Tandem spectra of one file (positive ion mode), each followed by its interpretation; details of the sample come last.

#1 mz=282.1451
ABUNDANT (33-100%):
236.1034 [C11H14N3O3+]
LESS ABUNDANT (8-33%):
208.0721 [C9H10N3O3+] 190.0615 [C11H10O3+•]
LOW ABUNDANCE (0-8%):
282.1461 [C13H20N3O4+ (precursor)] 218.0928 [C11H12N3O2+]
Best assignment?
[M+H]+ of C13H19N3O4; best candidate, uncertain: CCOC(=O)C(=CNc1cc(C)nn1C)C(=O)OCC. Eluted at 17.3 min.
Structure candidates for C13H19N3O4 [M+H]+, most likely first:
CCOC(=O)C(=CNc1cc(C)nn1C)C(=O)OCC: 0.52
CCOC(=O)C(=CNc1ccnn1CC)C(=O)OCC: 0.06
CCOC(=O)Nc1cc(NC(=O)OCC)c(C)nc1C: 0.05
not listed: 0.37

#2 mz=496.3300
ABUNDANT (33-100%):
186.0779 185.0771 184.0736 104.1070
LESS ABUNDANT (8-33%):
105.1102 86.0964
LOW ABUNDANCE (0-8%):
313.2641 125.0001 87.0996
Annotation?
Small ions: 104.1070 C5H14NO+, 86.0964 C5H12N+. Commonly read as 104.1070 (choline), though other structures fit. Eluted at 17.3 min.

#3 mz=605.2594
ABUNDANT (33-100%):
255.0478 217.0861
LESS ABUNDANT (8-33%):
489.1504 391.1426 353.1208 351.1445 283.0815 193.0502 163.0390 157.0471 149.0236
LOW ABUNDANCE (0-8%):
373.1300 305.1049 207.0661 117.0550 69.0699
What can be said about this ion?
Ion formula probably C31H41O12+. This scan alone may not settle the call. Eluted at 16.9 min.

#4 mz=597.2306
ABUNDANT (33-100%):
539.1896 511.1574 [C25H28NaO10+] 149.0235 [C8H5O3+]
LESS ABUNDANT (8-33%):
504.0061 503.3170 496.8750 481.1222 475.2401 396.9893 374.8392 359.1482 [C20H23O6+] 349.1882 335.0975 [C13H19O10+] 320.0364 [C11H12O11+•] 306.3061 257.0793 [C13H14NaO4+] 255.8659 215.1075 [C14H15O2+] 207.0649 [C11H11O4+] 184.0736 [C9H12O4+•] 179.9562 149.0967 [C10H13O+] 139.9398 135.0811 [C9H11O+] 121.0651 [C8H9O+] 110.0560 104.1067 94.1210 70.0594 51.9888 51.0816
What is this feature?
Ion formula probably C30H38NaO11+. This scan alone may not settle the call. Eluted at 17.2 min.

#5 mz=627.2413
ABUNDANT (33-100%):
511.1725
LESS ABUNDANT (8-33%):
512.1609 511.0972 323.1489 [C17H23O6+]
LOW ABUNDANCE (0-8%):
513.1785 511.0635 351.1810 [C19H27O6+] 345.1301 305.0996 [C14H18NaO6+] 257.0784 217.0862 [C13H13O3+] 193.0496 [C10H9O4+] 149.0235 [C8H5O3+]
What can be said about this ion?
Ion C31H40NaO12+, likely [M+Na]+ of C31H40O12; structure open. Eluted at 17.0 min.

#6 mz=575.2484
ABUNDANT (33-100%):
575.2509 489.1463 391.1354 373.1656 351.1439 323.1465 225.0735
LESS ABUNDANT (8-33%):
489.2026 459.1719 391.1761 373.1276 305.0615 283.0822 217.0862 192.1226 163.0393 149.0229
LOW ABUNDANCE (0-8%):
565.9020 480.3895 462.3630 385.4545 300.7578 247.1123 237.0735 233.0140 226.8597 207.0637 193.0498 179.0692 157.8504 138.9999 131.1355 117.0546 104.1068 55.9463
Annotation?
Small ions: 117.0546 C5H9O3+, 104.1068 C5H14NO+. Eluted at 17.2 min.

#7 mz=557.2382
ABUNDANT (33-100%):
217.0860 [C13H13O3+] 149.0234 [C8H5O3+]
LESS ABUNDANT (8-33%):
385.0917 [C20H17O8+] 341.0658 [C18H13O7+] 279.1229 [C15H19O5+] 261.1122 [C15H17O4+] 253.1072 [C13H17O5+] 199.0755 [C13H11O2+] 193.0496 [C10H9O4+]
LOW ABUNDANCE (0-8%):
342.0690 254.1106 218.0896 150.0267 69.0697 [C5H9+]
What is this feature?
Ion formula probably C30H37O10+. Eluted at 17.2 min.

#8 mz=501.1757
ABUNDANT (33-100%):
149.0236 [C8H5O3+]
LESS ABUNDANT (8-33%):
341.0661 [C18H13O7+] 193.0499 [C10H9O4+] 189.0550 [C11H9O3+] 145.1015 [C11H13+] 133.1014 [C10H13+] 131.0857 [C10H11+] 119.0856 [C9H11+] 107.0855 [C8H11+] 105.0699 [C8H9+] 104.1070 95.0855 [C7H11+] 93.0699 [C7H9+] 91.0542 [C7H7+] 81.0698 [C6H9+] 79.0542 [C6H7+] 62.0600
LOW ABUNDANCE (0-8%):
385.0929 [C20H17O8+] 359.2596 328.2639 233.0813 [C13H13O4+] 201.1641 [C15H21+] 163.0161 159.1171 [C12H15+] 157.1015 150.0270 147.1171 135.1171 [C10H15+] 129.0696 129.0548 [C6H9O3+] 121.1012 [C9H13+] 117.0700 [C9H9+] 109.1012 98.9841 86.0964 67.0541 [C5H7+]
Best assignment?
Ion C26H29O10+, likely [M+H]+ of C26H28O10; structure open. Eluted at 17.1 min.

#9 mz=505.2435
ABUNDANT (33-100%):
253.1074 [C13H17O5+] 235.0967 [C13H15O4+] 217.0862 [C13H13O3+] 149.0235 [C8H5O3+] 69.0698 [C5H9+]
LESS ABUNDANT (8-33%):
321.1694 [C18H25O5+] 303.1594 [C18H23O4+] 254.1111 218.0893 167.0341 [C8H7O4+] 150.0267
LOW ABUNDANCE (0-8%):
322.1733 236.1000 185.0810 [C9H13O4+] 185.0439 184.0733 168.0377 117.0186 [C4H5O4+] 99.0076 [C4H3O3+] 87.0805 [C5H11O+]
Best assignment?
Ion formula probably C27H37O9+. Eluted at 17.5 min.

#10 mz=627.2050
ABUNDANT (33-100%):
511.1573 [C25H28NaO10+] 323.1493 [C17H23O6+] 305.0652 [C15H13O7+] 217.0856 [C13H13O3+] 193.0495 [C10H9O4+] 149.0233 [C8H5O3+]
LESS ABUNDANT (8-33%):
539.1676 403.1786 373.1253 [C18H22NaO7+] 351.1428 [C18H23O7+] 345.1348 324.1560 [C17H24O6+•] 305.1017 [C16H17O6+] 283.0826 277.0701 [C14H13O6+] 261.1120 [C15H17O4+] 255.0862 [C12H15O6+] 207.0656 [C11H11O4+] 189.0543 [C11H9O3+] 163.0394 [C9H7O3+] 69.0699 [C5H9+]
LOW ABUNDANCE (0-8%):
375.1454 253.1082
Annotation?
Ion C30H36NaO13+, likely [M+Na]+ of C30H36O13; structure open. Eluted at 17.1 min.

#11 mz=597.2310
ABUNDANT (33-100%):
511.1575 [C25H28NaO10+] 321.1700 [C18H25O5+]
LESS ABUNDANT (8-33%):
512.1613 345.1316 [C17H22NaO6+] 323.1491 [C17H23O6+] 322.1735 277.0676 [C12H14NaO6+] 255.0867 [C12H15O6+] 253.1075 [C13H17O5+] 217.0863 [C13H13O3+] 193.0497 [C10H9O4+] 167.0341 [C8H7O4+] 149.0236 [C8H5O3+]
LOW ABUNDANCE (0-8%):
513.1633 511.0966 509.1804 [C28H29O9+] 346.1364 324.1543 257.0785 254.1105 235.0972 69.0698 [C5H9+]
Which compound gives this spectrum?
Ion C30H38NaO11+, likely [M+Na]+ of C30H38O11; structure open. Another ion of the same compound would help confirm this. Eluted at 17.4 min.

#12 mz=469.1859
ABUNDANT (33-100%):
217.0862 [C13H13O3+] 149.0235 [C8H5O3+]
LESS ABUNDANT (8-33%):
218.0895 150.0268 69.0698 [C5H9+]
LOW ABUNDANCE (0-8%):
402.1269 401.1235 [C21H21O8+] 383.1131 [C21H19O7+] 235.0967 [C13H15O4+]
Best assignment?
Ion formula probably C26H29O8+. Eluted at 17.4 min.

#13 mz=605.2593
ABUNDANT (33-100%):
351.1440 [C18H23O7+] 283.0815 [C13H15O7+] 255.0479 217.0859 [C13H13O3+] 149.0237 [C8H5O3+]
LESS ABUNDANT (8-33%):
391.1423 373.1317 353.1255 207.0663 193.0502 [C10H9O4+] 163.0392 [C9H7O3+] 157.0476 117.0554 [C5H9O3+]
LOW ABUNDANCE (0-8%):
583.0288 492.4453 403.1794 355.0075 341.0670 323.1529 305.1025 [C16H17O6+] 269.2300 262.8240 255.0877 235.0971 [C13H15O4+] 228.1149 151.8405 121.8314 69.0704 [C5H9+] 59.0491 50.0584
What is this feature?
Ion C31H41O12+, likely [M+H]+ of C31H40O12; structure open. This scan alone may not settle the call. Eluted at 17.0 min.

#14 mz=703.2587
ABUNDANT (33-100%):
587.1913 489.1737 471.1633 373.0898 [C17H18NaO8+] 255.0843 [C10H16NaO6+] 207.0651 [C11H11O4+] 149.0235 [C8H5O3+]
LESS ABUNDANT (8-33%):
587.2629 449.1886 403.1741 403.1050 [C11H24NaO14+] 391.1740 373.1603 353.1552 353.0894 351.1801 [C19H27O6+] 323.1501 323.0750 [C15H15O8+] 257.0783 [C13H14NaO4+] 235.0974 [C13H15O4+] 225.0738 [C9H14NaO5+] 217.0860 [C13H13O3+] 157.0840 [C6H14NaO3+] 157.0494 [C7H9O4+] 139.0004 [C4H4NaO4+]
LOW ABUNDANCE (0-8%):
588.1941 501.1879 490.1871 489.1160 421.1496 [C21H25O9+] 374.0982 373.2087 305.1014 [C16H17O6+] 275.0910 [C15H15O5+] 184.0729 69.0698 [C5H9+]
Which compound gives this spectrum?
Ion C33H44NaO15+, likely [M+Na]+ of C33H44O15; structure open. Eluted at 17.5 min.

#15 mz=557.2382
ABUNDANT (33-100%):
217.0863 [C13H13O3+] 149.0236 [C8H5O3+]
LESS ABUNDANT (8-33%):
385.0924 [C20H17O8+] 342.0693 341.0660 [C18H13O7+] 261.1125 [C15H17O4+] 253.1075 [C13H17O5+] 218.0896 199.0756 [C13H11O2+] 193.0498 [C10H9O4+] 150.0269
LOW ABUNDANCE (0-8%):
386.0960 279.1230 [C15H19O5+] 262.1158 254.1110 200.0790 194.0531 69.0698 [C5H9+]
What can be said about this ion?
Ion formula probably C30H37O10+. Eluted at 17.2 min.

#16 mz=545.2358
ABUNDANT (33-100%):
459.1628 [C22H28NaO9+] 321.1698 [C18H25O5+]
LESS ABUNDANT (8-33%):
460.1661 373.0895 [C17H18NaO8+] 361.1624 [C18H26NaO6+] 322.1732 253.1072 [C13H17O5+] 225.0734 [C9H14NaO5+] 217.0860 [C13H13O3+] 184.0734 [C9H12O4+•] 167.0341 [C8H7O4+] 149.0233 [C8H5O3+]
LOW ABUNDANCE (0-8%):
461.1679 459.1097 459.0821 362.1659 254.1107 235.0965 185.0770 69.0698 [C5H9+]
What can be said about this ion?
Ion C27H38NaO10+, likely [M+Na]+ of C27H38O10; structure open. Eluted at 17.5 min.

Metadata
Source given for the study: environmental samples
Instrument: Q Exactive
Preparation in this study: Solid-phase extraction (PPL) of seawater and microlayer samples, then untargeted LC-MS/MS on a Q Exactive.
Sample: material: total organic matter; extract: solid-phase extraction (PPL); setting: seaspray mesocosm
Data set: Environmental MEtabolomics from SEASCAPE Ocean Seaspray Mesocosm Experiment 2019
